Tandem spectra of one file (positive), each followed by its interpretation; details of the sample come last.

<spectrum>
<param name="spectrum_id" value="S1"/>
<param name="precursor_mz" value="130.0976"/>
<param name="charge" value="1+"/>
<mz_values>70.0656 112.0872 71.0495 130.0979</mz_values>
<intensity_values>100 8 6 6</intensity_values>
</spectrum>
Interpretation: Likely formula C5H11N3O ([M+H]+, ion C5H12N3O+). (p = 0.88). It comes off at 5.9 min. CE 35.
Chance of each structure for C5H11N3O [M+H]+: 4-guanidinobutanal, N=C(N)NCCCC=O (30%) | 2-hydroxypyrrolidine-1-carboximidamide, N=C(N)N1CCCC1O (15%) | not listed (55%)
Peak formulas, by exact mass: 130.0979: C5H12N3O+ (precursor) | 112.0872: C5H10N3+ | 71.0495: C4H7O+ | 70.0656: C4H8N+

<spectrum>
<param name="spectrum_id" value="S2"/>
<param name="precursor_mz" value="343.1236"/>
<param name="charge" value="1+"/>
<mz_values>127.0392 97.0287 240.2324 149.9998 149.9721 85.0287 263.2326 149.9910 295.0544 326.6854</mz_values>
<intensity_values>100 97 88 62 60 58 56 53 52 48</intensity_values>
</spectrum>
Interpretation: Tentatively Palatinose, OCC1OC(OCC2OC(O)(CO)C(O)C2O)C(O)C(O)C1O or a related isomer (C12H22O11, [M+H]+). Much of the strong signal is not assigned to this ion. It comes off at 6.2 min. CE 35.

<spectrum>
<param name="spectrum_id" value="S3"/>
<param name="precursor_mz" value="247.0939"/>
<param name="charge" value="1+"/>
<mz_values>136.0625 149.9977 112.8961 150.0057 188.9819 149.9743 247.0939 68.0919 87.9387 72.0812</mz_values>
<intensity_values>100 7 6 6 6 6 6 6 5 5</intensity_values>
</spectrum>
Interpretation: No formula scored well. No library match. It comes off at 6.9 min. CE 35.

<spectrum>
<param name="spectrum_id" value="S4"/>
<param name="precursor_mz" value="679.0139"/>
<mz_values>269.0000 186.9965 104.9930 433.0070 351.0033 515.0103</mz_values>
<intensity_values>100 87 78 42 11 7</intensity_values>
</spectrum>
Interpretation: Candidate ion formulas, none certain: C18H20N2O24P+ (98% of fragment height). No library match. It comes off at 7.5 min. CE 35.

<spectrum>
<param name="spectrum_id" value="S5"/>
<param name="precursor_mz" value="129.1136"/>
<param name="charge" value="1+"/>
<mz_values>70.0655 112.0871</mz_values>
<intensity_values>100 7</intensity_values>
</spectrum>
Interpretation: Likely formula C5H12N4 ([M+H]+, ion C5H13N4+). (p = 0.74). It comes off at 8.6 min. CE 35.
Peak formulas, by exact mass: 112.0871: C5H10N3+ | 70.0655: C4H8N+

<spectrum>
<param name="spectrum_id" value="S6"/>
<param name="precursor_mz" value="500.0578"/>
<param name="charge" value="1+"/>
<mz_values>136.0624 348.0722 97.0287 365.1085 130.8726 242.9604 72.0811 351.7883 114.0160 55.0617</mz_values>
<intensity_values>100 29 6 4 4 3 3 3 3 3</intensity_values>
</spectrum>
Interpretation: Likely formula C13H19N5O12P2 ([M+H]+, ion C13H20N5O12P2+). (p = 0.76). It comes off at 6.1 min. CE 35.
Chance of each structure for C13H19N5O12P2 [M+H]+: Nc1ncnc2c1ncn2C1OC(COP(=O)(O)OP(=O)(O)OCCC(=O)O)C(O)C1O (in silico) (10%) | CC(OP(=O)(O)OP(=O)(O)OCC1OC(n2cnc3c(N)ncnc32)C(O)C1O)C(=O)O (9%) | not listed (81%)
Peak formulas, by exact mass: 348.0722: C10H15N5O7P+ | 136.0624: C5H6N5+ | 97.0287: C5H5O2+

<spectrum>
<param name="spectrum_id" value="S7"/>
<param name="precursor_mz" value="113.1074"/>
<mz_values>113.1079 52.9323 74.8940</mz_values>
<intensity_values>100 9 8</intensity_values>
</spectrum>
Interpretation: Best ion formula, uncertain: C6H13N2+. Possibly formed in the source. The spectrum may be mixed. It comes off at 5.2 min. CE 35.

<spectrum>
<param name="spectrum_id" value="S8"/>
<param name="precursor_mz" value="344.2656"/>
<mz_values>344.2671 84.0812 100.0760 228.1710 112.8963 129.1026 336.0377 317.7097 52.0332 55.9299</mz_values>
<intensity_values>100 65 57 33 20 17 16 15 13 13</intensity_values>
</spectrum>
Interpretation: No formula scored well. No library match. It comes off at 22.1 min. CE 35.

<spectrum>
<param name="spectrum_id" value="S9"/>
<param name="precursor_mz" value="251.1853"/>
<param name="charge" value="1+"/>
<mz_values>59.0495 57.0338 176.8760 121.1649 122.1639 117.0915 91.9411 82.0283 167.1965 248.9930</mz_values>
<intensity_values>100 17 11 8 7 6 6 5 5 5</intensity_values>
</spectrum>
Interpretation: Tentatively Tetrapropylene glycol, CC(O)COC(C)COC(C)COC(C)CO (C12H26O5, [M+H]+). A better scan would help confirm this. (p = 0.59). It comes off at 20.9 min. CE 35.
Chance of each structure for C12H26O5 [M+H]+: Tetrapropylene glycol, CC(O)COC(C)COC(C)COC(C)CO (59%) | CC(O)COC(C)COCC(C)OCC(C)O (4%) | not listed (37%)
Peak formulas, by exact mass: 117.0915: C6H13O2+ | 59.0495: C3H7O+ | 57.0338: C3H5O+

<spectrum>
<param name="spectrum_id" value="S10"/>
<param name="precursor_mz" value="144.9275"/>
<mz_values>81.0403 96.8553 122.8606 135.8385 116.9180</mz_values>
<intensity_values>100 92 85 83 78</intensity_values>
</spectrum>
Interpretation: Likely inorganic or metal-containing ion. (p = 0.65). It comes off at 10.1 min. CE 35.

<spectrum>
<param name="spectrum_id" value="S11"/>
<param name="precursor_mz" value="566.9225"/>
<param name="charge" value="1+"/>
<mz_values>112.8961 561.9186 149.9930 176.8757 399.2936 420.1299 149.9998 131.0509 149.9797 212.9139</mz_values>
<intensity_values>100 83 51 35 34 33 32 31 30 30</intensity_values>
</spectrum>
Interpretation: Likely inorganic or metal-containing ion. (p = 0.65). It comes off at 21.3 min. CE 35.

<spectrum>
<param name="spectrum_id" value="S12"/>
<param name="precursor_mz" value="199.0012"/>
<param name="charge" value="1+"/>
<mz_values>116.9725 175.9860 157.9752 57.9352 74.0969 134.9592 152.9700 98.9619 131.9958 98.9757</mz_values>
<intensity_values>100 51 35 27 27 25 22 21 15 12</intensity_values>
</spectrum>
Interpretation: Likely inorganic or metal-containing ion. (p = 0.80). It comes off at 6.1 min. CE 35.

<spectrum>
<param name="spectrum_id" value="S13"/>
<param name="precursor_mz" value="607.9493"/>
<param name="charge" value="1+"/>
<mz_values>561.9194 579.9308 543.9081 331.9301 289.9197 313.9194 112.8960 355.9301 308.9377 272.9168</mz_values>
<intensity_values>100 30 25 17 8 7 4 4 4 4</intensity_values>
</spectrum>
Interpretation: Likely inorganic or metal-containing ion. (p = 0.80). It comes off at 21.5 min. CE 35.

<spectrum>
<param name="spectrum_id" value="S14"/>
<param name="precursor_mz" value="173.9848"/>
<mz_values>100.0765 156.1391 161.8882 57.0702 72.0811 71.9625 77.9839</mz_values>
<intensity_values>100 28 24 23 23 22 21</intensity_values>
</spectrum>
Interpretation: No formula scored well. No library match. The spectrum may be mixed. It comes off at 5.4 min. CE 35.

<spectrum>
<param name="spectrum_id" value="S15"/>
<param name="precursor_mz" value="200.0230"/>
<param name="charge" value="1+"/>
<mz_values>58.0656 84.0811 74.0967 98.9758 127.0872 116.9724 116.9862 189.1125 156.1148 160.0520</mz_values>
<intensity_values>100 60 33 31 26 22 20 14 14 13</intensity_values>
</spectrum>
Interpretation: Likely inorganic or metal-containing ion. A better scan would help confirm this. (p = 0.78). It comes off at 6.0 min. CE 35.

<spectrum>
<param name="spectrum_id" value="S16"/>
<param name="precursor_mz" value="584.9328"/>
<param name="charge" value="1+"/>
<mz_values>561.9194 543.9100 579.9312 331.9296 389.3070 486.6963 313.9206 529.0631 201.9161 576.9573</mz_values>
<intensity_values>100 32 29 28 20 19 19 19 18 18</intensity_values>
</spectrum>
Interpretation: Likely inorganic or metal-containing ion. (p = 0.65). It comes off at 6.6 min. CE 35.

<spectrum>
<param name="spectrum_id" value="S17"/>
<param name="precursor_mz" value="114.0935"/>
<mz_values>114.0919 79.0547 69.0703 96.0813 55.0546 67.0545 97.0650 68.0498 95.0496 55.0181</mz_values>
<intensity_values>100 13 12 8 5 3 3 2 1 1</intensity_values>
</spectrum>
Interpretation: Likely formula C6H11NO ([M+H]+, ion C6H12NO+). (p = 0.84). It comes off at 17.9 min. CE 35.
Peak formulas, by exact mass: 114.0919: C6H12NO+ (precursor) | 97.0650: C6H9O+ | 96.0813: C6H10N+ | 79.0547: C6H7+ | 69.0703: C5H9+ | 68.0498: C4H6N+ | 67.0545: C5H7+ | 55.0546: C4H7+ | 55.0181: C3H3O+

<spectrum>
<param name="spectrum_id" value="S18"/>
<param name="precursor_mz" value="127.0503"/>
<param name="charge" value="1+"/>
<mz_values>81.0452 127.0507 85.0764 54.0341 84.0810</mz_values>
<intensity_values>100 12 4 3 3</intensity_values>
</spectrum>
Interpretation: Tentatively 4-imidazoleacetic acid, O=C(O)Cc1cnc[nH]1 (C5H6N2O2, [M+H]+). (p = 0.56). It comes off at 5.7 min. CE 35.
Chance of each structure for C5H6N2O2 [M+H]+: 4-imidazoleacetic acid, O=C(O)Cc1cnc[nH]1 (56%) | 4,5-dihydropyrimidine-4-carboxylic acid, O=C(O)C1CC=NC=N1 (12%) | not listed (32%)
Peak formulas, by exact mass: 127.0507: C5H7N2O2+ (precursor) | 81.0452: C4H5N2+

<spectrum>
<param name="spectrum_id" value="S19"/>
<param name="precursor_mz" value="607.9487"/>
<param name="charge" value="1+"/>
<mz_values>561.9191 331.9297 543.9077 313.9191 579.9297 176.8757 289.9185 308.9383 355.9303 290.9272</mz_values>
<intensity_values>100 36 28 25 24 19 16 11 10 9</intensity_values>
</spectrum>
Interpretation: Likely inorganic or metal-containing ion. (p = 0.65). It comes off at 20.8 min. CE 35.

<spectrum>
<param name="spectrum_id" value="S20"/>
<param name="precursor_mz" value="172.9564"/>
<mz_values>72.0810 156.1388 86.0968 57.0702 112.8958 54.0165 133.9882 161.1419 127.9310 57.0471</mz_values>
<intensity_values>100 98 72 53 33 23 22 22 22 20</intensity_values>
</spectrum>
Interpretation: Likely inorganic or metal-containing ion. A better scan would help confirm this. (p = 0.78) The spectrum may be mixed. It comes off at 5.4 min. CE 35.

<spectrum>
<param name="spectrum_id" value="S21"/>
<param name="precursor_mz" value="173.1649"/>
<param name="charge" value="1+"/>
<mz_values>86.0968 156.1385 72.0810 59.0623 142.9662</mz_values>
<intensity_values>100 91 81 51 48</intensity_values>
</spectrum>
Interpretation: Likely formula C9H20N2O ([M+H]+, ion C9H21N2O+). (p = 0.79) The spectrum may be mixed. It comes off at 5.5 min. CE 35.
Peak formulas, by exact mass: 156.1385: C9H18NO+ | 86.0968: C5H12N+ | 72.0810: C4H10N+

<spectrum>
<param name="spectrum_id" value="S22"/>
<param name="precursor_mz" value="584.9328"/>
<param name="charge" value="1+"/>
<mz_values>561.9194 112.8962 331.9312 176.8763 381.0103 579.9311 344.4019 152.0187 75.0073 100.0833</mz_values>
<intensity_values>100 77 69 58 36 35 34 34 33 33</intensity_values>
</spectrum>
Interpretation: Likely inorganic or metal-containing ion. (p = 0.65). It comes off at 20.1 min. CE 35.

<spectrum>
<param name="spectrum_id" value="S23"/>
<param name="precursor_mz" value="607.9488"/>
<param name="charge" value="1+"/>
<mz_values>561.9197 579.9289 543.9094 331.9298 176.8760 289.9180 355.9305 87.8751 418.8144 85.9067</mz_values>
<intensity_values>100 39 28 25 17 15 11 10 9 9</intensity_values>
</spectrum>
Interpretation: Likely inorganic or metal-containing ion. (p = 0.65). It comes off at 21.2 min. CE 35.

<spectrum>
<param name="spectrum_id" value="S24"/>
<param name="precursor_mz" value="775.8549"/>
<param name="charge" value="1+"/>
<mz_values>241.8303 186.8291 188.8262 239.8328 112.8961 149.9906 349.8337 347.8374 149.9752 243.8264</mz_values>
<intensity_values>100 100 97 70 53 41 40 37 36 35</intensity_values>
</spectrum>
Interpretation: No formula scored well. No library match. It comes off at 5.3 min. CE 35.

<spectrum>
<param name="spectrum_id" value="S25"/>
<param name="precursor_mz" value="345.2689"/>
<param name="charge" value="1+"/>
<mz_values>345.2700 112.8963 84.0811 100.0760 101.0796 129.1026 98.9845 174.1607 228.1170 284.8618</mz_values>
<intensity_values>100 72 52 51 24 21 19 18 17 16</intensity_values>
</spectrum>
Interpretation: No formula scored well. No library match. It comes off at 19.6 min. CE 35.

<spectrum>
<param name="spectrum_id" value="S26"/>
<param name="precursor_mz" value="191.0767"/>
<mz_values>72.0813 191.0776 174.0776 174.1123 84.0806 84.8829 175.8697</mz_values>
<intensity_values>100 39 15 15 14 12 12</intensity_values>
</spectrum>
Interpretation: No formula scored well. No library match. It comes off at 8.6 min. CE 35.

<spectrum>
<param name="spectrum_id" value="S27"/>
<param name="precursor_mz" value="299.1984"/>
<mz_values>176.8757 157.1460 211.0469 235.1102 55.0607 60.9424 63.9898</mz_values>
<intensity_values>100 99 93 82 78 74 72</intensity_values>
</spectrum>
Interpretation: The ion is C15H32KO3+. This ion alone may not settle the call. Much of the strong signal is not assigned to this ion. It comes off at 13.6 min. CE 35.

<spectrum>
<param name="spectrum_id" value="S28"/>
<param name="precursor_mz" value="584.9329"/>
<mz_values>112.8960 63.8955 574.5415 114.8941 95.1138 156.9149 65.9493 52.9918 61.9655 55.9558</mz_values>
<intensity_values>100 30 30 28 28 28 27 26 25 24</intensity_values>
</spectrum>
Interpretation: Likely inorganic or metal-containing ion. (p = 0.65). It comes off at 21.2 min. CE 35.

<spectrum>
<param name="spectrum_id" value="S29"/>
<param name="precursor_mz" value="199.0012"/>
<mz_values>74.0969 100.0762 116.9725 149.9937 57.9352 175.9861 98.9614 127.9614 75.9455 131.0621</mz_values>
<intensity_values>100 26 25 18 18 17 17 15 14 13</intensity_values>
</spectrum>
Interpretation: Reads as nickel adduct ion (NiC6H9N2O2+). (p = 0.73) The spectrum may be mixed. It comes off at 21.6 min. CE 35.

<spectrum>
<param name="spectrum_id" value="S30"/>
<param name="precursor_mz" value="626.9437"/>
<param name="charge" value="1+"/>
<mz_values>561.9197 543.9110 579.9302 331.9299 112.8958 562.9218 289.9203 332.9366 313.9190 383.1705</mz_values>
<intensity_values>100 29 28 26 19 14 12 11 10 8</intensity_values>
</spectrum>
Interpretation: Likely inorganic or metal-containing ion. (p = 0.80). It comes off at 21.5 min. CE 35.

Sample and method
Source: Vibrio cholerae
Mass spectrometer: Thermo Fusion Orbitrap
Sample: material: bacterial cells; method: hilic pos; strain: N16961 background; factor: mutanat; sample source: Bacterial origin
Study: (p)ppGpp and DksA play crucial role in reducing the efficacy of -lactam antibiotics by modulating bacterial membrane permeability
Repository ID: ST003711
